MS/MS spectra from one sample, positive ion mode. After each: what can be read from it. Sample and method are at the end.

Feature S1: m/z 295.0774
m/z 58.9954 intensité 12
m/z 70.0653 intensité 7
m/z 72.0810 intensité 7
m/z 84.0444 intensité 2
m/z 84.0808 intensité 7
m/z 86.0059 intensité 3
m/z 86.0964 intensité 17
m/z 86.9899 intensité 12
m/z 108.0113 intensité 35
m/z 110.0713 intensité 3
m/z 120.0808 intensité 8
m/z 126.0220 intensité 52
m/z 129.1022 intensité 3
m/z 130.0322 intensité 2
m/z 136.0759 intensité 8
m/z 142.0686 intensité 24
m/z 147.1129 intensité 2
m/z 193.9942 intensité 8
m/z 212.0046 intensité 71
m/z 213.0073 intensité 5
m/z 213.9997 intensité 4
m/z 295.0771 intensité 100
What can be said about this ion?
C10H19N2O4S2+; most likely C10H18N2O4S2 as [M+H]+. No structure assigned. Retention 122 s.
Assigned peaks: 295.0771 C10H19N2O4S2+ (precursor); 213.9997 C8H8NO2S2+ (C2H11NO2 lost); 212.0046 C5H10NO4S2+ (C5H9N lost); 193.9942 C5H8NO3S2+; 142.0686 C7H12NS+; 136.0759 C8H10NO+; 129.1022 C6H13N2O+; 126.0220 C2H8NO3S+; 120.0808 C8H10N+; 108.0113 C2H6NO2S+; 86.9899 C3H3OS+; 86.0964 C5H12N+; 86.0059 C3H4NS+; 84.0808 C5H10N+; 72.0810 C4H10N+; 70.0653 C4H8N+; 58.9954 C2H3S+
Candidates for C10H18N2O4S2 [M+H]+, with the chance of each: 48% CCC(C)C1=NC(C(=O)NCCS(=O)(=O)O)CS1; 52% not listed

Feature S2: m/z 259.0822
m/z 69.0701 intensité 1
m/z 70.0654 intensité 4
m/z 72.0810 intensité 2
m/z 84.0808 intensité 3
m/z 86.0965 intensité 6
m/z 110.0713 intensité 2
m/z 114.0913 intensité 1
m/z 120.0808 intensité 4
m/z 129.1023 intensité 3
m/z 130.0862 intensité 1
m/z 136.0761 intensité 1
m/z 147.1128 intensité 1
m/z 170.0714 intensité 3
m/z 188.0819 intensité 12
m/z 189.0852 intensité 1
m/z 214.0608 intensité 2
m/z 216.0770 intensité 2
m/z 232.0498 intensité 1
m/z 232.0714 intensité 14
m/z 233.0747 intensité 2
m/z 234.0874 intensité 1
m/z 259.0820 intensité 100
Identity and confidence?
C12H11N4O3+; most likely C12H10N4O3 as [M+H]+. No structure assigned. Retention 122 s.
Assigned peaks: 259.0820 C12H11N4O3+ (precursor); 232.0714 C11H10N3O3+ (HCN lost); 216.0770 C11H10N3O2+ (HNCO lost); 214.0608 C11H8N3O2+ (CH3NO lost); 188.0819 C10H10N3O+ (C2HNO2 lost); 170.0714 C10H8N3+ (C2H3NO3 lost)
Candidates for C12H10N4O3 [M+H]+, with the chance of each: 17% 11-hydroxylumichrome, Cc1cc2nc3[nH]c(=O)[nH]c(=O)c3nc2cc1CO; 4% 8-methoxy-7-methyl-1H-benzo[g]pteridine-2,4-dione, COc1cc2nc3[nH]c(=O)[nH]c(=O)c3nc2cc1C; 3% 8-(hydroxymethyl)-7-methyl-1H-benzo[g]pteridine-2,4-dione, Cc1cc2nc3c(=O)[nH]c(=O)nc-3[nH]c2cc1CO (in silico); 76% not listed

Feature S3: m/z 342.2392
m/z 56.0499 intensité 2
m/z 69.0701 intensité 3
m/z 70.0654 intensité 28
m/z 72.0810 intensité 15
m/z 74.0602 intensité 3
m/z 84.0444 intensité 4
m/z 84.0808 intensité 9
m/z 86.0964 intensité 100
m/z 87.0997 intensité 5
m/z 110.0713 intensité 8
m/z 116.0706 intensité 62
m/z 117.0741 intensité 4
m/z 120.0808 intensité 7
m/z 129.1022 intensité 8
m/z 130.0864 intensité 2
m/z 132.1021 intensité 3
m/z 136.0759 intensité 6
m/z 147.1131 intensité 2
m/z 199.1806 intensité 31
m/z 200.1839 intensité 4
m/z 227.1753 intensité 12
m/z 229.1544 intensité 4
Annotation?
Tentatively Ile-Ile-Pro, CCC(C)C(N)C(=O)NC(C(=O)N1CCCC1C(=O)O)C(C)CC or a related isomer (C17H31N3O4, [M+H]+). Retention 123 s.
Assigned peaks: 227.1753 C12H23N2O2+; 199.1806 C11H23N2O+; 136.0759 C8H10NO+; 129.1022 C6H13N2O+; 120.0808 C8H10N+; 116.0706 C5H10NO2+; 110.0713 C5H8N3+; 86.0964 C5H12N+; 84.0808 C5H10N+; 84.0444 C4H6NO+; 72.0810 C4H10N+; 70.0654 C4H8N+
Candidates for C17H31N3O4 [M+H]+, with the chance of each: 25% Ile-Ile-Pro, CCC(C)C(N)C(=O)NC(C(=O)N1CCCC1C(=O)O)C(C)CC; 8% Ile-Leu-Pro, CCC(C)C(N)C(=O)NC(CC(C)C)C(=O)N1CCCC1C(=O)O; 5% Leu-Ile-Pro, CCC(C)C(NC(=O)C(N)CC(C)C)C(=O)N1CCCC1C(=O)O; 5% Leu-Leu-Pro, CC(C)CC(N)C(=O)NC(CC(C)C)C(=O)N1CCCC1C(=O)O; 57% not listed

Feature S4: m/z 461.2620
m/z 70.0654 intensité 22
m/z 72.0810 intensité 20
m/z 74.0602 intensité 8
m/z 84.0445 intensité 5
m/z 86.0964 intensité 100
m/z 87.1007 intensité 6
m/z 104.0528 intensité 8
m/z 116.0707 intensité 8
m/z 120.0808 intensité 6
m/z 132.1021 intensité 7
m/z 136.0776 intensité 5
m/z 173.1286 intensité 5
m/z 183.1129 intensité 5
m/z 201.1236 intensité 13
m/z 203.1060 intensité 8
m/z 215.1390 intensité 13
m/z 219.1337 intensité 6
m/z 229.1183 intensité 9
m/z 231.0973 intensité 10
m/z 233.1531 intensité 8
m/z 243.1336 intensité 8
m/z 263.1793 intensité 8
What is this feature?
C20H37N4O8+; most likely C20H36N4O8 as [M+H]+. No structure assigned. A better scan would help confirm this. Retention 123 s.
Assigned peaks: 243.1336 C11H19N2O4+; 233.1531 C15H21O2+; 231.0973 C9H15N2O5+; 229.1183 C10H17N2O4+; 219.1337 C9H19N2O4+; 215.1390 C10H19N2O3+; 203.1060 C13H15O2+; 201.1236 C9H17N2O3+; 183.1129 C9H15N2O2+; 173.1286 C8H17N2O2+; 132.1021 C6H14NO2+; 120.0808 C8H10N+; 116.0707 C5H10NO2+; 86.0964 C5H12N+; 84.0445 C4H6NO+; 74.0602 C3H8NO+; 72.0810 C4H10N+; 70.0654 C4H8N+

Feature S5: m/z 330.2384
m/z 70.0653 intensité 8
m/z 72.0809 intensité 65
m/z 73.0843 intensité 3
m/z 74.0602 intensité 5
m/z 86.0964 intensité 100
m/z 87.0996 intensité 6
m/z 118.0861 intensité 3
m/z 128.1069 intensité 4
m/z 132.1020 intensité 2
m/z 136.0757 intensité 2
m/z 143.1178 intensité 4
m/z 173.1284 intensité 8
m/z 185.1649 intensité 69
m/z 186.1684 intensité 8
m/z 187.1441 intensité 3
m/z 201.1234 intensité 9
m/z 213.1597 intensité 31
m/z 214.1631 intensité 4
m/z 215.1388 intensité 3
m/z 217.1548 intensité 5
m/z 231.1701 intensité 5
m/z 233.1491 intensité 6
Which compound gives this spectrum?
C16H32N3O4+; most likely C16H31N3O4 as [M+H]+. No structure assigned. Retention 123 s.
Assigned peaks: 233.1491 C10H21N2O4+ (C6H11N lost); 231.1701 C11H23N2O3+ (C5H9NO lost); 217.1548 C10H21N2O3+; 213.1597 C11H21N2O2+; 201.1234 C9H17N2O3+; 185.1649 C10H21N2O+; 173.1284 C8H17N2O2+; 128.1069 C7H14NO+; 86.0964 C5H12N+; 74.0602 C3H8NO+; 72.0809 C4H10N+; 70.0653 C4H8N+
Candidates for C16H31N3O4 [M+H]+, with the chance of each: 11% Leu-Val-Val, CC(C)CC(N)C(=O)NC(C(=O)NC(C(=O)O)C(C)C)C(C)C; 5% Ile-Val-Val, CCC(C)C(N)C(=O)NC(C(=O)NC(C(=O)O)C(C)C)C(C)C; 5% Val-Ile-Val, CCC(C)C(NC(=O)C(N)C(C)C)C(=O)NC(C(=O)O)C(C)C; 3% Val-Leu-Val, CC(C)CC(NC(=O)C(N)C(C)C)C(=O)NC(C(=O)O)C(C)C; 76% not listed

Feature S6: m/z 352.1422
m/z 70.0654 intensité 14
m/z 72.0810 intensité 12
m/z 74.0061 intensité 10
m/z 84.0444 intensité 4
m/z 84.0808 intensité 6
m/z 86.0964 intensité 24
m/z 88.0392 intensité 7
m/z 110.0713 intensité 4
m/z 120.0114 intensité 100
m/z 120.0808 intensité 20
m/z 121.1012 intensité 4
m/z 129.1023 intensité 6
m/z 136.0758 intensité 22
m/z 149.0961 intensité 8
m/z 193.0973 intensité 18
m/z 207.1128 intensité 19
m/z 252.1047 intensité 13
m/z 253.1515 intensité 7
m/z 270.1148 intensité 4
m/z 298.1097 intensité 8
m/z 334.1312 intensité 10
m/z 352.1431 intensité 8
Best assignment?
Tentative composition C14H26NO7S+. Retention 124 s.
Assigned peaks: 352.1431 C14H26NO7S+ (precursor); 334.1312 C14H24NO6S+ (H2O lost); 298.1097 C14H20NO4S+ (3 H2O lost); 270.1148 C13H20NO3S+ (CH6O4 lost); 252.1047 C13H18NO2S+; 149.0961 C10H13O+; 136.0758 C8H10NO+; 121.1012 C9H13+; 120.0808 C8H10N+; 120.0114 C3H6NO2S+; 88.0392 C3H6NO2+; 86.0964 C5H12N+; 84.0808 C5H10N+; 74.0061 C2H4NS+; 72.0810 C4H10N+; 70.0654 C4H8N+

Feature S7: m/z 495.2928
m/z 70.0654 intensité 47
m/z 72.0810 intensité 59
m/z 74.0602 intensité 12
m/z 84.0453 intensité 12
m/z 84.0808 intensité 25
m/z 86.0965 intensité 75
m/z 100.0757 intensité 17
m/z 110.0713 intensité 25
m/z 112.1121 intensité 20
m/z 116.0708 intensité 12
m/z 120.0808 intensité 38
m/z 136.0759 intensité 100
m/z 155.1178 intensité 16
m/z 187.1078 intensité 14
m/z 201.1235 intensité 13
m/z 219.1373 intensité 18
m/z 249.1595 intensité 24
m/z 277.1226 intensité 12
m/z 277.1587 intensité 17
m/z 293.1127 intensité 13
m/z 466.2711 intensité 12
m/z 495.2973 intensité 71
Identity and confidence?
Tentative composition C28H39N4O4+. A better scan would help confirm this. Retention 125 s.
Assigned peaks: 495.2973 C28H39N4O4+ (precursor); 466.2711 C27H36N3O4+ (CH3N lost); 277.1587 C20H21O+; 277.1226 C19H17O2+; 249.1595 C14H21N2O2+; 219.1373 C14H19O2+; 201.1235 C9H17N2O3+; 187.1078 C8H15N2O3+; 155.1178 C8H15N2O+; 136.0759 C8H10NO+; 120.0808 C8H10N+; 116.0708 C5H10NO2+; 112.1121 C7H14N+; 110.0713 C5H8N3+; 100.0757 C5H10NO+; 86.0965 C5H12N+; 84.0808 C5H10N+; 84.0453 C4H6NO+; 74.0602 C3H8NO+; 72.0810 C4H10N+; 70.0654 C4H8N+
Candidates for C28H38N4O4 [M+H]+, with the chance of each: 11% O=C1CC2NCCCNCCCCN(CCCN1)C(=O)CCc1ccc(O)c(c1)Oc1ccc2cc1 (in silico); 89% not listed

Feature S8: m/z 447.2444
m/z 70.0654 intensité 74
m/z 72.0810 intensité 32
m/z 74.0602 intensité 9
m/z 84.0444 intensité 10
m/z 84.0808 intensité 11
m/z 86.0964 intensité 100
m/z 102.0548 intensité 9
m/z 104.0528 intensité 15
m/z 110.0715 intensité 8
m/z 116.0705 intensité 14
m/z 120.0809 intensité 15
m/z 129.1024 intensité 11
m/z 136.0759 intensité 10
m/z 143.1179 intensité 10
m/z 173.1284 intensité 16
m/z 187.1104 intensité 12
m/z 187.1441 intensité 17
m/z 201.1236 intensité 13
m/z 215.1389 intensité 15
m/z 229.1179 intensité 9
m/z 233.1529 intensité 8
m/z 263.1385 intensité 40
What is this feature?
C19H35N4O8+; most likely C19H34N4O8 as [M+H]+. No structure assigned. Retention 125 s.
Assigned peaks: 233.1529 C15H21O2+; 229.1179 C10H17N2O4+; 215.1389 C10H19N2O3+; 201.1236 C9H17N2O3+; 187.1441 C9H19N2O2+; 187.1104 C11H13N3+•; 173.1284 C8H17N2O2+; 143.1179 C7H15N2O+; 136.0759 C8H10NO+; 129.1024 C6H13N2O+; 120.0809 C8H10N+; 116.0705 C5H10NO2+; 110.0715 C5H8N3+; 102.0548 C4H8NO2+; 86.0964 C5H12N+; 84.0808 C5H10N+; 84.0444 C4H6NO+; 74.0602 C3H8NO+; 72.0810 C4H10N+; 70.0654 C4H8N+

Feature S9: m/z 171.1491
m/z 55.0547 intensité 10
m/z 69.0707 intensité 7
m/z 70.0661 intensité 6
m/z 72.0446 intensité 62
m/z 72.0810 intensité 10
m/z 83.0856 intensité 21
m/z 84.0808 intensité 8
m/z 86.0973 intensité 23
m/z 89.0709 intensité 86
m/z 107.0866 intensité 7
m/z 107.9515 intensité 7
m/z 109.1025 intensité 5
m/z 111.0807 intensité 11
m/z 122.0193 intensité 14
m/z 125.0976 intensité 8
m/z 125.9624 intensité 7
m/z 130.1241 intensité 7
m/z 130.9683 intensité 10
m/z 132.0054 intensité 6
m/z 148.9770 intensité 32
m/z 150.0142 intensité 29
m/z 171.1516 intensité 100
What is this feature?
Low-mass fragments fit 89.0709 C3H9N2O+, 86.0973 C5H12N+, 84.0808 C5H10N+, 83.0856 C6H11+, 72.0810 C4H10N+, 72.0446 C3H6NO+, 70.0661 C4H8N+, 69.0707 C5H9+, 55.0547 C4H7+. Retention 125 s.

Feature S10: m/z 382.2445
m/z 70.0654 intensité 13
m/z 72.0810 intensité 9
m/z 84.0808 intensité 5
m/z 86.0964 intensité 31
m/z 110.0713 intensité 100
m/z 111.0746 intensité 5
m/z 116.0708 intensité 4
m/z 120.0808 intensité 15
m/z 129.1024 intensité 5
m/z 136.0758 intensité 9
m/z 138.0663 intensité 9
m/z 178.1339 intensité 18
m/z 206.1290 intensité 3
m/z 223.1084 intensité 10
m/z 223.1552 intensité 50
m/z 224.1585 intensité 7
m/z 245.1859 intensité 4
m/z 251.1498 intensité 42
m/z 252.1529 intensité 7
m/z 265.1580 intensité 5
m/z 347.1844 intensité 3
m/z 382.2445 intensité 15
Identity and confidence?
Tentatively CCC(C)C(NC(=O)C(Cc1cnc[nH]1)NC(=O)C(N)CC(C)C)C(=O)O or a related isomer (C18H31N5O4, [M+H]+). Retention 126 s.
Assigned peaks: 382.2445 C18H32N5O4+ (precursor); 251.1498 C12H19N4O2+; 223.1552 C11H19N4O+; 223.1084 C11H15N2O3+; 178.1339 C10H16N3+; 138.0663 C6H8N3O+; 136.0758 C8H10NO+; 129.1024 C6H13N2O+; 120.0808 C8H10N+; 110.0713 C5H8N3+; 86.0964 C5H12N+; 84.0808 C5H10N+; 72.0810 C4H10N+; 70.0654 C4H8N+

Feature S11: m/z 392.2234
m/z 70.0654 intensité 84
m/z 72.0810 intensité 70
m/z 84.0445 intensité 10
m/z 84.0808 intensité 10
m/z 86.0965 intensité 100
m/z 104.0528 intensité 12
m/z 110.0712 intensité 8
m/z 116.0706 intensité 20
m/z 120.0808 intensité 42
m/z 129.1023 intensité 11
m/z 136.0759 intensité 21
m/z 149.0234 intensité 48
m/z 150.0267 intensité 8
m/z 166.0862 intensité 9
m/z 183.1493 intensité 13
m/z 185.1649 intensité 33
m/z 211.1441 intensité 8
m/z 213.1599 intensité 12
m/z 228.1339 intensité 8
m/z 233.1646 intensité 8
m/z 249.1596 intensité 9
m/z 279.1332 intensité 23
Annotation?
Low-mass fragments fit 120.0808 C8H10N+, 116.0706 C5H10NO2+, 86.0965 C5H12N+, 84.0808 C5H10N+, 84.0445 C4H6NO+, 72.0810 C4H10N+, 70.0654 C4H8N+. Retention 126 s.

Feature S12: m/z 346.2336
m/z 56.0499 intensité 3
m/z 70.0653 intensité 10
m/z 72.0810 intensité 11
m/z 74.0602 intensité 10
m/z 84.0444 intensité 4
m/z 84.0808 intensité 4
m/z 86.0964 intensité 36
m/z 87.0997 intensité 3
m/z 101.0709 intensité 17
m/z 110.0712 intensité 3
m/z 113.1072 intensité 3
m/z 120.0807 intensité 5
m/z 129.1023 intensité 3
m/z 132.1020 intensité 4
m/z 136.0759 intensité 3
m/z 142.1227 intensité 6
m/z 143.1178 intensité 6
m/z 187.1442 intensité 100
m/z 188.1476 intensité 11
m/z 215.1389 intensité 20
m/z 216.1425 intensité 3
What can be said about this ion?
Tentatively Thr-Leu-Ile, CCC(C)C(NC(=O)C(CC(C)C)NC(=O)C(N)C(C)O)C(=O)O or a related isomer (C16H31N3O5, [M+H]+). Retention 128 s.
Assigned peaks: 215.1389 C10H19N2O3+; 187.1442 C9H19N2O2+; 143.1178 C7H15N2O+; 142.1227 C8H16NO+; 120.0807 C8H10N+; 101.0709 C4H9N2O+; 86.0964 C5H12N+; 84.0444 C4H6NO+; 74.0602 C3H8NO+; 72.0810 C4H10N+; 70.0653 C4H8N+
Candidates for C16H31N3O5 [M+H]+, with the chance of each: 13% Thr-Ile-Ile, CCC(C)C(NC(=O)C(NC(=O)C(N)C(C)O)C(C)CC)C(=O)O; 7% Thr-Ile-Leu, CCC(C)C(NC(=O)C(N)C(C)O)C(=O)NC(CC(C)C)C(=O)O; 5% Thr-Leu-Ile, CCC(C)C(NC(=O)C(CC(C)C)NC(=O)C(N)C(C)O)C(=O)O; 75% not listed

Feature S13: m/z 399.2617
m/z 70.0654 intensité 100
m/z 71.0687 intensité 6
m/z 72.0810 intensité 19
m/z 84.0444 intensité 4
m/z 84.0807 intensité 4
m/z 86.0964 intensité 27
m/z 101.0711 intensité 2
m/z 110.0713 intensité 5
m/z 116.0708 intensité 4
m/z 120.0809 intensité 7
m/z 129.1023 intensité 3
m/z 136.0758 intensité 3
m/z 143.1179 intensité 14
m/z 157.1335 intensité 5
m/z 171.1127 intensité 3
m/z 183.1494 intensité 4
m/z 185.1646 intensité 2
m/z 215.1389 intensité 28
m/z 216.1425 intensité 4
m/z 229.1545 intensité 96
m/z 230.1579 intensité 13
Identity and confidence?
Tentatively CCC(C)C(NC(=O)C1CCCN1C(=O)C(NC(=O)C(C)N)C(C)C)C(=O)O or a related isomer (C19H34N4O5, [M+H]+). Retention 128 s.
Assigned peaks: 229.1545 C11H21N2O3+; 215.1389 C10H19N2O3+; 183.1494 C10H19N2O+; 157.1335 C8H17N2O+; 143.1179 C7H15N2O+; 120.0809 C8H10N+; 110.0713 C5H8N3+; 86.0964 C5H12N+; 84.0807 C5H10N+; 72.0810 C4H10N+; 70.0654 C4H8N+
Candidates for C19H34N4O5 [M+H]+, with the chance of each: 12% CCC(C)C(NC(=O)C1CCCN1C(=O)C(NC(=O)C(C)N)C(C)C)C(=O)O; 4% CCC(C)C(NC(=O)C1CCCN1C(=O)C(C)NC(=O)C(N)C(C)C)C(=O)O (in silico); 84% not listed

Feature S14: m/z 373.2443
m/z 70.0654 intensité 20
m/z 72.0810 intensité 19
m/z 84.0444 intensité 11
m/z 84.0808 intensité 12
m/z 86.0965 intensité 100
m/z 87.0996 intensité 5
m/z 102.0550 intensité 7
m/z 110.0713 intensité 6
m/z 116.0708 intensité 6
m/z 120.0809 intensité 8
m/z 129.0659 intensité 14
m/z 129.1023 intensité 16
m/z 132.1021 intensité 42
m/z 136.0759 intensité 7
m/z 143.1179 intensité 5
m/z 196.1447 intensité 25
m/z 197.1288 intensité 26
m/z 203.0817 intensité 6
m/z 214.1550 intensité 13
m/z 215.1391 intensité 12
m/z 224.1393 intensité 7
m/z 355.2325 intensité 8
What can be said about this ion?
Tentatively Gln-Leu-Ile, CCC(C)C(NC(=O)C(CC(C)C)NC(=O)C(N)CCC(N)=O)C(=O)O or a related isomer (C17H32N4O5, [M+H]+). Retention 129 s.
Assigned peaks: 355.2325 C17H31N4O4+ (H2O lost); 224.1393 C11H18N3O2+; 215.1391 C10H19N2O3+; 214.1550 C10H20N3O2+; 203.0817 C11H11N2O2+; 197.1288 C10H17N2O2+; 196.1447 C10H18N3O+; 143.1179 C7H15N2O+; 136.0759 C8H10NO+; 132.1021 C6H14NO2+; 129.1023 C6H13N2O+; 129.0659 C5H9N2O2+; 120.0809 C8H10N+; 116.0708 C5H10NO2+; 110.0713 C5H8N3+; 102.0550 C4H8NO2+; 86.0965 C5H12N+; 84.0808 C5H10N+; 84.0444 C4H6NO+; 72.0810 C4H10N+; 70.0654 C4H8N+
Candidates for C17H32N4O5 [M+H]+, with the chance of each: 8% Gln-Ile-Leu, CCC(C)C(NC(=O)C(N)CCC(N)=O)C(=O)NC(CC(C)C)C(=O)O; 5% Gln-Leu-Ile, CCC(C)C(NC(=O)C(CC(C)C)NC(=O)C(N)CCC(N)=O)C(=O)O; 5% Gln-Leu-Leu, CC(C)CC(NC(=O)C(CC(C)C)NC(=O)C(N)CCC(N)=O)C(=O)O; 82% not listed

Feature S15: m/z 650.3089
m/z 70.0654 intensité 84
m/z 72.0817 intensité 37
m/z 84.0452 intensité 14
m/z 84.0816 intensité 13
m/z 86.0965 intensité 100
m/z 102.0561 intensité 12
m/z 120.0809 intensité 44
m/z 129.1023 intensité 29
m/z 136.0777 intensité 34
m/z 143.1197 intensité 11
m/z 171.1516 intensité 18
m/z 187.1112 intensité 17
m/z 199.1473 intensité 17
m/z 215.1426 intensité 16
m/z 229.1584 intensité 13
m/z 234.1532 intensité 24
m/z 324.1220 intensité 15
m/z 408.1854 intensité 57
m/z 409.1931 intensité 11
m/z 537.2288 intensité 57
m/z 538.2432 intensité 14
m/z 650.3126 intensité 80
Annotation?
C27H45N7NaO10+; most likely C27H45N7O10 as [M+Na]+. No structure assigned. Another ion of the same compound would help confirm this. Retention 130 s.
Assigned peaks: 650.3126 C27H45N7NaO10+ (precursor); 229.1584 C16H21O+; 215.1426 C15H19O+; 199.1473 C15H19+; 187.1112 C13H15O+; 129.1023 C6H13N2O+; 120.0809 C8H10N+; 102.0561 C4H8NO2+; 86.0965 C5H12N+; 84.0816 C5H10N+; 84.0452 C4H6NO+; 72.0817 C4H10N+; 70.0654 C4H8N+

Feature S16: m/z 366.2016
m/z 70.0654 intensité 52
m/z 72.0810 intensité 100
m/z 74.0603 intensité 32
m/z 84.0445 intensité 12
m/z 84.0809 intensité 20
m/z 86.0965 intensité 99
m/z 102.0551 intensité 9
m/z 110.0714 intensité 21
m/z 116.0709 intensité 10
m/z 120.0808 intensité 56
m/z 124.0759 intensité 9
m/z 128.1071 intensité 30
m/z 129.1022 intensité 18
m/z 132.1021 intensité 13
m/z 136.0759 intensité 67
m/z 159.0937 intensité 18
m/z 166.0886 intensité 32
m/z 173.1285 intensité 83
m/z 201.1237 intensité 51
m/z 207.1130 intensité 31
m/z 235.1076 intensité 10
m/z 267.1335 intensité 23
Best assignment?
Tentatively Ser-Ile-Phe, CCC(C)C(NC(=O)C(N)CO)C(=O)NC(Cc1ccccc1)C(=O)O or a related isomer (C18H27N3O5, [M+H]+). Class: Polypeptides. Retention 131 s.
Assigned peaks: 267.1335 C13H19N2O4+ (C5H9NO lost); 235.1076 C12H15N2O3+; 207.1130 C11H15N2O2+; 201.1237 C9H17N2O3+; 173.1285 C8H17N2O2+; 136.0759 C8H10NO+; 132.1021 C6H14NO2+; 129.1022 C6H13N2O+; 128.1071 C7H14NO+; 124.0759 C7H10NO+; 120.0808 C8H10N+; 116.0709 C5H10NO2+; 110.0714 C5H8N3+; 102.0551 C4H8NO2+; 86.0965 C5H12N+; 84.0809 C5H10N+; 84.0445 C4H6NO+; 74.0603 C3H8NO+; 72.0810 C4H10N+; 70.0654 C4H8N+

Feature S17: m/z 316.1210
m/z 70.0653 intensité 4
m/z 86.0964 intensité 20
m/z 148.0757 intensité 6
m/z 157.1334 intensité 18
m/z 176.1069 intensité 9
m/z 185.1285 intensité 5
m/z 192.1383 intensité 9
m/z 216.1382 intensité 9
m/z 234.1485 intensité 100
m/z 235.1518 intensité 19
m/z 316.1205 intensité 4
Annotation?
Tentative composition C14H22NO5S+. Retention 131 s.
Assigned peaks: 316.1205 C14H22NO5S+ (precursor); 234.1485 C14H20NO2+ (H2O3S lost); 216.1382 C14H18NO+ (H4O4S lost); 192.1383 C12H18NO+; 176.1069 C11H14NO+; 148.0757 C9H10NO+; 86.0964 C5H12N+

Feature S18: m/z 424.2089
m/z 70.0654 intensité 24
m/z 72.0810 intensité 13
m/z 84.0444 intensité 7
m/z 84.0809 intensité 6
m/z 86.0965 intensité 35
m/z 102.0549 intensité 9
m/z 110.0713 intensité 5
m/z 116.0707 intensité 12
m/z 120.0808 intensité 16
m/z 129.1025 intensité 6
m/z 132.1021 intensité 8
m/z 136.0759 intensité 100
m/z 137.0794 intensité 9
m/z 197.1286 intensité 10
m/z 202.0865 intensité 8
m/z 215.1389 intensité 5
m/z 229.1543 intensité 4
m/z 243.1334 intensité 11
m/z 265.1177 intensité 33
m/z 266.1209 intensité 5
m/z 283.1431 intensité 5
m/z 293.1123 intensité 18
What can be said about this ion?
Tentatively Tyr-Ile-Glu, CCC(C)C(NC(=O)C(N)Cc1ccc(O)cc1)C(=O)NC(CCC(=O)O)C(=O)O or a related isomer (C20H29N3O7, [M+H]+). Retention 133 s.
Assigned peaks: 293.1123 C14H17N2O5+; 283.1431 C17H19N2O2+; 265.1177 C13H17N2O4+; 243.1334 C11H19N2O4+; 229.1543 C11H21N2O3+; 215.1389 C10H19N2O3+; 202.0865 C12H12NO2+; 197.1286 C10H17N2O2+; 136.0759 C8H10NO+; 132.1021 C6H14NO2+; 129.1025 C6H13N2O+; 120.0808 C8H10N+; 116.0707 C5H10NO2+; 110.0713 C5H8N3+; 102.0549 C4H8NO2+; 86.0965 C5H12N+; 84.0809 C5H10N+; 84.0444 C4H6NO+; 72.0810 C4H10N+; 70.0654 C4H8N+

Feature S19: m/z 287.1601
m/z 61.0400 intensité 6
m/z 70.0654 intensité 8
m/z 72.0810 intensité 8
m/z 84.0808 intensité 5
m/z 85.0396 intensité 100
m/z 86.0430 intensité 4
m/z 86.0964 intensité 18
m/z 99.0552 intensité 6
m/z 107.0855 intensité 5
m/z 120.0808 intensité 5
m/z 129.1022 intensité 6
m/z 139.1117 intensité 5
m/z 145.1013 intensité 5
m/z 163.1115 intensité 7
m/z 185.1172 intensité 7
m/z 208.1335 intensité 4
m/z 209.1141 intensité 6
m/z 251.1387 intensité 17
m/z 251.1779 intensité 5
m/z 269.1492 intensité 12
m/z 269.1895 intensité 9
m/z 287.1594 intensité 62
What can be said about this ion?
Tentative composition C13H23N2O5+. Retention 133 s.
Assigned peaks: 287.1594 C13H23N2O5+ (precursor); 269.1492 C13H21N2O4+ (H2O lost); 251.1387 C13H19N2O3+ (2 H2O lost); 209.1141 C7H17N2O5+ (C6H6 lost); 208.1335 C12H18NO2+ (CH5NO3 lost); 185.1172 C10H17O3+; 163.1115 C11H15O+; 145.1013 C11H13+; 139.1117 C9H15O+; 129.1022 C6H13N2O+; 120.0808 C8H10N+; 107.0855 C8H11+; 99.0552 C4H7N2O+; 86.0964 C5H12N+; 85.0396 C3H5N2O+; 84.0808 C5H10N+; 72.0810 C4H10N+; 70.0654 C4H8N+

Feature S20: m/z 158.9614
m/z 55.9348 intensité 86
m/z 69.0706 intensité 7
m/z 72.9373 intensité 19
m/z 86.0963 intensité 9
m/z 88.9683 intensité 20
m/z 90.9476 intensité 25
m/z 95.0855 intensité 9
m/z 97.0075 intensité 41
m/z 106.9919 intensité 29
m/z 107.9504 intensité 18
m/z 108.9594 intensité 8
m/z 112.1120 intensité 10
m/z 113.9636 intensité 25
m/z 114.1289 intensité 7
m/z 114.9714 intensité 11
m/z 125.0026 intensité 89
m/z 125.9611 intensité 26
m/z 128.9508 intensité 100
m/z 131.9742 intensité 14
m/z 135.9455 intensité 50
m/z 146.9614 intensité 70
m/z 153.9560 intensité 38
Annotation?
Likely inorganic or metal-containing ion. Retention 133 s.

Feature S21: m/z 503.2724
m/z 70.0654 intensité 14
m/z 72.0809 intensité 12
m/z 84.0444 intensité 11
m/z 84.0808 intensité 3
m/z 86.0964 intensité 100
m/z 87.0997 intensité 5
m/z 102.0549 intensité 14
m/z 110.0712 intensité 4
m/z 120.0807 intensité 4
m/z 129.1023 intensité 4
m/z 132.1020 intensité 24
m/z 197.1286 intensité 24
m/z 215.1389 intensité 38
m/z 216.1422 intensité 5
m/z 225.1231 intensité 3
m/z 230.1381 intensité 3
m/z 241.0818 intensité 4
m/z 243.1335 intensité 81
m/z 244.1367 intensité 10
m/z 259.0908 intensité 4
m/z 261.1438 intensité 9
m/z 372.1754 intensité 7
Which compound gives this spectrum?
Tentative composition C22H39N4O9+. Retention 134 s.
Assigned peaks: 372.1754 C16H26N3O7+; 261.1438 C11H21N2O5+; 243.1335 C11H19N2O4+; 241.0818 C10H13N2O5+; 215.1389 C10H19N2O3+; 197.1286 C10H17N2O2+; 132.1020 C6H14NO2+; 120.0807 C8H10N+; 102.0549 C4H8NO2+; 86.0964 C5H12N+; 84.0444 C4H6NO+; 72.0809 C4H10N+; 70.0654 C4H8N+
Candidates for C22H38N4O9 [M+H]+, with the chance of each: 7% CC(C)CC(N)C(=O)NC(CCC(=O)O)C(=O)NC(CCC(=O)O)C(=O)NC(CC(C)C)C(=O)O; 3% CCC(C)C(NC(=O)C(CCC(=O)O)NC(=O)C(CCC(=O)O)NC(=O)C(N)CC(C)C)C(=O)O (in silico); 90% not listed

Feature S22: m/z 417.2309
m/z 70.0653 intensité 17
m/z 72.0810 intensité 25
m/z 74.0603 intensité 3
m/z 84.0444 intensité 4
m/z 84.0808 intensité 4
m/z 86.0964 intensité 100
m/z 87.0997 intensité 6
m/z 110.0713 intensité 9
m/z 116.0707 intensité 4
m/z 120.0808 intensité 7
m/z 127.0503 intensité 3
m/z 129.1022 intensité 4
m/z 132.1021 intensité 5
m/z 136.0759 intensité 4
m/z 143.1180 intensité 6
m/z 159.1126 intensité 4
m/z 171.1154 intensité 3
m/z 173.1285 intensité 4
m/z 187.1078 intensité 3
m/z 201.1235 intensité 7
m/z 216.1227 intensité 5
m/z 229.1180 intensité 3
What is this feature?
Tentative composition C18H33N4O7+. Retention 134 s.
Assigned peaks: 216.1227 C10H18NO4+; 201.1235 C9H17N2O3+; 173.1285 C8H17N2O2+; 143.1180 C7H15N2O+; 136.0759 C8H10NO+; 132.1021 C6H14NO2+; 120.0808 C8H10N+; 110.0713 C5H8N3+; 86.0964 C5H12N+; 84.0808 C5H10N+; 84.0444 C4H6NO+; 72.0810 C4H10N+; 70.0653 C4H8N+

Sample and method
Source: Mus musculus
Instrument: Q-Exactive
Preparation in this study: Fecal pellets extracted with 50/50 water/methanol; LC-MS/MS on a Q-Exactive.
Cage: 2
Time: collection 7
Dose: 8 weeks
Medium: high-fat diet
Latitude and longitude as deposited: 32.84 N, 117.26 W
Setting: In chamber
Treatment: intermittent hypoxia (IHH)
Material: feces
Extract: 50/50 water/methanol
Genotype: LDLR knockout
Dataset: Mouse Fecal Metabolites
Keywords: Mouse, Fecal, Feces
